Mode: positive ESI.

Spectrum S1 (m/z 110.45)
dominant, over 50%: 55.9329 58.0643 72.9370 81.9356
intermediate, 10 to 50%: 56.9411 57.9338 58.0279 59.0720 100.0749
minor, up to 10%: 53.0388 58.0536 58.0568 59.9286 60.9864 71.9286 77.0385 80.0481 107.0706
No formula scored well. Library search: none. Retention 10.1 min.

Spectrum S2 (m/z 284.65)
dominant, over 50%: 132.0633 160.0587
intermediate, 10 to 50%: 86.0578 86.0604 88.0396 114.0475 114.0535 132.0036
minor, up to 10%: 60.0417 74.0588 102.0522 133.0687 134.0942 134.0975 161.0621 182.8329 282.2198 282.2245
No formula scored well. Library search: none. Retention 10.1 min.

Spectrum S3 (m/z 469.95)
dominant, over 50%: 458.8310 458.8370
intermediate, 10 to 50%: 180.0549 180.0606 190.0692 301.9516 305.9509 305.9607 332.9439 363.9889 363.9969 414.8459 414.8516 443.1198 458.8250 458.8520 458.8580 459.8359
Reads as inorganic or metal-containing ion. Retention 10.1 min.

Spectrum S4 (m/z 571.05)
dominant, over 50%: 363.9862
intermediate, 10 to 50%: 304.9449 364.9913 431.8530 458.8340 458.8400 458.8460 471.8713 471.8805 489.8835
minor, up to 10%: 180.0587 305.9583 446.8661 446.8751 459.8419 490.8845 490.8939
Reads as inorganic or metal-containing ion. Retention 10.1 min.

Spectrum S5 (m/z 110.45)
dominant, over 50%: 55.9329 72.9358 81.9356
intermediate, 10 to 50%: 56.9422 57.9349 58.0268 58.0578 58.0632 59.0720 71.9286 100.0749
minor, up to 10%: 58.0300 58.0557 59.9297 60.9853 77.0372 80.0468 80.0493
No formula scored well. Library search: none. Retention 10.1 min.

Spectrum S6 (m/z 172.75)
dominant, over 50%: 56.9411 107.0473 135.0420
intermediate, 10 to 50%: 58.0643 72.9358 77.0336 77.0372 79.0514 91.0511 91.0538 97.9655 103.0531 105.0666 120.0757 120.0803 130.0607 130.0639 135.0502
No formula scored well. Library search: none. Retention 10.1 min.

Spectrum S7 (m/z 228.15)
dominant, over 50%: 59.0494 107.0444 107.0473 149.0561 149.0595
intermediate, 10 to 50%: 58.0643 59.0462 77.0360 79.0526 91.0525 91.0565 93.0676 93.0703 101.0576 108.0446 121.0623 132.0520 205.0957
By mass alone: 93.0703 C7H9+. No formula scored well. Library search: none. Retention 10.1 min.

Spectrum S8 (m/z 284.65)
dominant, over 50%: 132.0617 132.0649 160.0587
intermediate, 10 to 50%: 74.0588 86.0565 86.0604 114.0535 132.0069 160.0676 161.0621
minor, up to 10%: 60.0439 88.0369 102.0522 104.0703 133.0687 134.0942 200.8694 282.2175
No formula scored well. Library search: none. Retention 10.1 min.

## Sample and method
Source given for the study: Water
Sample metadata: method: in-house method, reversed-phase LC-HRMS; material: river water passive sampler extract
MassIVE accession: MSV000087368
